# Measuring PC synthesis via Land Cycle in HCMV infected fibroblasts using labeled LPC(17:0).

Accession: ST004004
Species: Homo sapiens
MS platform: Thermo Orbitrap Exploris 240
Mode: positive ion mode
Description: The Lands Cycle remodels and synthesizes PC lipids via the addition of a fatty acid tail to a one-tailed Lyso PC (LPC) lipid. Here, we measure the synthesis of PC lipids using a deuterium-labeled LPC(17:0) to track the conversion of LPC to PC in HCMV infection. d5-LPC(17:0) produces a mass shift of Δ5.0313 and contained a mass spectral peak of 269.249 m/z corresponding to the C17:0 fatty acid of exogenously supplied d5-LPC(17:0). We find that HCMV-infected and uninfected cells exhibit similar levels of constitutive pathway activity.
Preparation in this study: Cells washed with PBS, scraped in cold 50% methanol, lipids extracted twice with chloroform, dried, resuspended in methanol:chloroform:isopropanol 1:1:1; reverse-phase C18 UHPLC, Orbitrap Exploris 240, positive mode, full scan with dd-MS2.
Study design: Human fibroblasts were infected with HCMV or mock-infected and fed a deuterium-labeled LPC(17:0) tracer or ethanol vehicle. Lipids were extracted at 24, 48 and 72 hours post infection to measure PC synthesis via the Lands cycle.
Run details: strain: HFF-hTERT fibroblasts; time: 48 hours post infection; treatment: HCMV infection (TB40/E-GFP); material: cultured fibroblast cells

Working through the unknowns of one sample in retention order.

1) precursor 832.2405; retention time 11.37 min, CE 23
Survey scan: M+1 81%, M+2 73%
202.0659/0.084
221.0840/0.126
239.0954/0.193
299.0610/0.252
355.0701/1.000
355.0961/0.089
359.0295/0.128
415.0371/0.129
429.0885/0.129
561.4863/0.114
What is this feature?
Likely siloxane background ion. Estimated probability 0.95.

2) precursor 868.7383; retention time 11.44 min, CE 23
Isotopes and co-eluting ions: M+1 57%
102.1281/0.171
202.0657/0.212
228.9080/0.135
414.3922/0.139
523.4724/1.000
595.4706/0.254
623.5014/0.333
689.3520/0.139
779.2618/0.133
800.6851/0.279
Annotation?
Assigned ions: 623.5014 C41H67O4+, 595.4706 C39H63O4+, 523.4724 C33H63O4+, 202.0657 C15H8N+. Ion formula probably C55H98NO6+. Class: Glycerolipids. Estimated probability 0.85.

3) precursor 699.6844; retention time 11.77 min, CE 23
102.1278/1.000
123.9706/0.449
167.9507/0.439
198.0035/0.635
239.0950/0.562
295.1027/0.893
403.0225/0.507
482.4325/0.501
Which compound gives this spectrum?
Ion formula probably C47H88NO2+. The selected precursor is its M+1 isotope peak. The spectrum may be mixed.

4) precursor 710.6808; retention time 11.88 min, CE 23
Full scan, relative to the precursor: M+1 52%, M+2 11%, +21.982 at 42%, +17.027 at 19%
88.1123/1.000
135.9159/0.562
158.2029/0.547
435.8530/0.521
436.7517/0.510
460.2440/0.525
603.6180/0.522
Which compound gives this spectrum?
Ion formula probably C48H88NO2+. Much of the strong signal is not assigned to this ion.

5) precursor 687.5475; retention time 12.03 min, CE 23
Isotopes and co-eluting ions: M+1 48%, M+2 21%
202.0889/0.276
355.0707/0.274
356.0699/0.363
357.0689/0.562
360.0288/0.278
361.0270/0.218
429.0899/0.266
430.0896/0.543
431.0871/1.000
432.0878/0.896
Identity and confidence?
Ion formula probably C45H76KO2+. This ion alone may not settle the call. Much of the strong signal is not assigned to this ion.

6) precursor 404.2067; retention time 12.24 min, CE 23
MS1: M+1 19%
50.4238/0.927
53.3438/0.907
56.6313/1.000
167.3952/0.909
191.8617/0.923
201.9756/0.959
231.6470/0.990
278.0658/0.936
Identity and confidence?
Ion formula probably C22H30NO6+. Much of the strong signal is not assigned to this ion.

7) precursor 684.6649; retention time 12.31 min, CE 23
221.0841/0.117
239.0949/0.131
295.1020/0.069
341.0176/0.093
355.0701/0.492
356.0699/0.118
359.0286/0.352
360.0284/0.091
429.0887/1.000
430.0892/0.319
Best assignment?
Likely siloxane background ion. Estimated probability 0.95. The spectrum may be mixed.

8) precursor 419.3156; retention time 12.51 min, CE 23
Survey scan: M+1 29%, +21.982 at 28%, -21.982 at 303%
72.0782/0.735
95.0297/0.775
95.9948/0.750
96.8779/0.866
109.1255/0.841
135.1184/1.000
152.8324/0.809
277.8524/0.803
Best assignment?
Ion formula probably C26H43O4+. Possibly formed in the source. Much of the strong signal is not assigned to this ion.

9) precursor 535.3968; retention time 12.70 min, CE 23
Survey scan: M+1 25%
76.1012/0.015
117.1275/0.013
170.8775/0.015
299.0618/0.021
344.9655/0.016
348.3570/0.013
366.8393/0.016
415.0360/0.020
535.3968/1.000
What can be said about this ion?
Likely siloxane background ion. A better scan would help confirm this. Estimated probability 0.93.

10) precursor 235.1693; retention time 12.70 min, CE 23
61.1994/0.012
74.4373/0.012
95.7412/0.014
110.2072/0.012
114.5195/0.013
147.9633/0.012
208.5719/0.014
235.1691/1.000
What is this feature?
Ion formula probably C15H23O2+. A better scan would help confirm this.

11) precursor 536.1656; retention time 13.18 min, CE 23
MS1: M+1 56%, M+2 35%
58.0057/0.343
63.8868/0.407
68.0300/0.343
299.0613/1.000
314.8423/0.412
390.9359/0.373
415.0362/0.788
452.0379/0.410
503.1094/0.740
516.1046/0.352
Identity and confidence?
Likely siloxane background ion. A better scan would help confirm this. Estimated probability 0.93.

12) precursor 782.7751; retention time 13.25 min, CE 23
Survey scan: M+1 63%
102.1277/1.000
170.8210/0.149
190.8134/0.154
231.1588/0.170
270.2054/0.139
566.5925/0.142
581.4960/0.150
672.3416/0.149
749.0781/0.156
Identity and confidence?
Ion formula probably C53H100NO2+.

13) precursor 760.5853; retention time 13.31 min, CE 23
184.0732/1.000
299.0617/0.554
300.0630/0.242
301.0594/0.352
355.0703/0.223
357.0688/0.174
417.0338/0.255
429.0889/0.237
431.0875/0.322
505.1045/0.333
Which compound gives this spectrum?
Likely formula C42H82NO8P ([M+H]+, ion C42H83NO8P+). The spectrum may be mixed.

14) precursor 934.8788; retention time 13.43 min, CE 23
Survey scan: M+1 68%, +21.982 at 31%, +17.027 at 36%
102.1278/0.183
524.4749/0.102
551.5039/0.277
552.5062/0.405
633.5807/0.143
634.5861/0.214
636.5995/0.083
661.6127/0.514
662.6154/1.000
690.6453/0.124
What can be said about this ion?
Main product ions: 661.6127 C43H81O4+, 633.5807 C41H77O4+, 551.5039 C35H67O4+. The ion is C59H116NO6+.

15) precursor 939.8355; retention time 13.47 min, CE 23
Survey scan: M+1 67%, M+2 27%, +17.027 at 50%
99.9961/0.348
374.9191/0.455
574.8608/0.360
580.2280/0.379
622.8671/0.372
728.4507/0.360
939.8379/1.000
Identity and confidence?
The ion is C59H112NaO6+. This ion alone may not settle the call. Much of the strong signal is not assigned to this ion.

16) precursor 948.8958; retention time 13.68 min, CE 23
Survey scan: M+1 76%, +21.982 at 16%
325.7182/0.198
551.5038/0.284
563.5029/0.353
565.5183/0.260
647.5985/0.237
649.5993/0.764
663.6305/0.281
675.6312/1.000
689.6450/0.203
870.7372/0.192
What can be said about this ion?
Peaks explained: 689.6450 C45H85O4+, 647.5985 C42H79O4+, 565.5183 C36H69O4+, 563.5029 C36H67O4+, 551.5038 C35H67O4+. The ion is C60H118NO6+.

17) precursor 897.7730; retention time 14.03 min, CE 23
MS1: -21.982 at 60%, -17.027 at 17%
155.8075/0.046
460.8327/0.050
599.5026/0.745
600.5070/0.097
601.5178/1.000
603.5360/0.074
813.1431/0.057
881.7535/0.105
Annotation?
Ion formula probably C57H102NO6+.

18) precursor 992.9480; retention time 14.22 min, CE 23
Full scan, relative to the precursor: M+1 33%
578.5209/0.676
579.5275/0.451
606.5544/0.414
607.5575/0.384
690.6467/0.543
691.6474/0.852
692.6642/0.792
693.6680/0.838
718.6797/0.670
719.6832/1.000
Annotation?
Ion formula probably C63H124NO6+. The selected precursor is its M+2 isotope peak.

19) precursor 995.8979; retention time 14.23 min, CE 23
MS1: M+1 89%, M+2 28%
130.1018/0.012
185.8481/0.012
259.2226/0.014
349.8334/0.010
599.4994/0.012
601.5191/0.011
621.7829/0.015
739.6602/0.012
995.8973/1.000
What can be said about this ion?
Ion formula probably C63H120NaO6+. This ion alone may not settle the call.

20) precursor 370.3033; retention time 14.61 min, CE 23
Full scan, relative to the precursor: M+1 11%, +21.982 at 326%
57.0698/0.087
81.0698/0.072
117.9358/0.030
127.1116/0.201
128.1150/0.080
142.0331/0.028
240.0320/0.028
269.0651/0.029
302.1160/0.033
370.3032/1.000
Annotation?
The ion is C22H41O4+. Class: Fatty Acyls. The selected precursor is its M+1 isotope peak. Estimated probability 0.94.

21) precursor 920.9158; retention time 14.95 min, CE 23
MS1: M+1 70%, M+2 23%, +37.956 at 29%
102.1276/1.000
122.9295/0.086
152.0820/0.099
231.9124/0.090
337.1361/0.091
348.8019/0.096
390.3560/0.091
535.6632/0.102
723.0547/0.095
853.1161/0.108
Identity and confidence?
No confident formula. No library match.

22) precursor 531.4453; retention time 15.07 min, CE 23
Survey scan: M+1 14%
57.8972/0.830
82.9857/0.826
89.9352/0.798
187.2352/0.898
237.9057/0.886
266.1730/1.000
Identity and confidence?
Ion formula probably C30H60NO6+. The selected precursor is its M+1 isotope peak.

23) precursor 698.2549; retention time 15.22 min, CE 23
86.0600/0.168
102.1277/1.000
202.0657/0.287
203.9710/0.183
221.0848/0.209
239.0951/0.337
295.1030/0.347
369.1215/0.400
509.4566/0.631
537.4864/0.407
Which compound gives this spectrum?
No confident formula. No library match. The spectrum may be mixed.

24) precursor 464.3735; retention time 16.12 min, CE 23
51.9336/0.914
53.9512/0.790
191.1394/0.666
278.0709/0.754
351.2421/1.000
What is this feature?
Ion formula probably C28H50NO4+. Much of the strong signal is not assigned to this ion. The spectrum may be mixed.

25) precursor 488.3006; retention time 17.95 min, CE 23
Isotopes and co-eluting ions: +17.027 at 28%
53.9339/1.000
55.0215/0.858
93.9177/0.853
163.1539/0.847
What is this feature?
Ion formula probably C28H42NO6+.

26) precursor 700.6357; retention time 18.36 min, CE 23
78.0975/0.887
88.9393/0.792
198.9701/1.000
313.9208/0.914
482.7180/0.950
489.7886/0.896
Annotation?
Ion formula probably C42H84NO6+. The selected precursor is its M+2 isotope peak. The spectrum may be mixed.

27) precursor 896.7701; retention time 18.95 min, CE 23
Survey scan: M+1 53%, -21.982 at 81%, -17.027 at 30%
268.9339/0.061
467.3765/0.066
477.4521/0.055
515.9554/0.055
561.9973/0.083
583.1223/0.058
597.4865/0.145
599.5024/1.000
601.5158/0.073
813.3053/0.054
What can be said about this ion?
Ion formula probably C55H103NNaO6+. This ion alone may not settle the call. Estimated probability 0.51.

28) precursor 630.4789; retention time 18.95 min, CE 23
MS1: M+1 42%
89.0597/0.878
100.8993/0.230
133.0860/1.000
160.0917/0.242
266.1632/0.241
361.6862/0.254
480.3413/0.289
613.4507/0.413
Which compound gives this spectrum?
Ion formula probably C31H68NO11+. Estimated probability 0.65.
Ranked candidates for C31H64O11 [M+NH4]+: 0.11 CCCCCCCCCCCOCCOCCOCCOCCOCCOCCOCCOCCOCCOCCO | 0.89 something else

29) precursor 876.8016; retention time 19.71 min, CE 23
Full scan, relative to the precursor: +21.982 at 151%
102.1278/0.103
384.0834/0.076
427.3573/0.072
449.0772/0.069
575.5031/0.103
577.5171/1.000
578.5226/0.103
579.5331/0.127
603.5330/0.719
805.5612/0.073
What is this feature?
The ion is C55H106NO6+.

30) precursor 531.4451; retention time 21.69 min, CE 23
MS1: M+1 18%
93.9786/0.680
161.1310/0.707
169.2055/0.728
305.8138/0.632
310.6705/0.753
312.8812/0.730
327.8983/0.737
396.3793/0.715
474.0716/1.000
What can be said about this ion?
Ion formula probably C30H60NO6+. The selected precursor is its M+1 isotope peak.

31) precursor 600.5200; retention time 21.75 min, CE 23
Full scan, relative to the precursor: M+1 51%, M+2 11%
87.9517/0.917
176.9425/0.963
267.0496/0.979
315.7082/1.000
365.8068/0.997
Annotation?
Likely inorganic or metal-containing ion. Estimated probability 0.65.

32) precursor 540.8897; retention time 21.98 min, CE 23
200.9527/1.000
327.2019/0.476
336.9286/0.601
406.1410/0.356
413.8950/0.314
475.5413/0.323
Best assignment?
Likely inorganic or metal-containing ion. Estimated probability 0.65.

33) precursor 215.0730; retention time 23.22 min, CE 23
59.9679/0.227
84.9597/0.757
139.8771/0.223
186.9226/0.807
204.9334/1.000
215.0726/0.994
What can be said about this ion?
Likely inorganic or metal-containing ion. A better scan would help confirm this. Estimated probability 0.78. The spectrum may be mixed.

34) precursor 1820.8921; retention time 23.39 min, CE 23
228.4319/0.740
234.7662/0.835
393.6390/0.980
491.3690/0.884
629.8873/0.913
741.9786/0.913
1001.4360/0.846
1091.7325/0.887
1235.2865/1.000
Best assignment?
Ion formula probably C87H130N13O27S+. Much of the strong signal is not assigned to this ion.
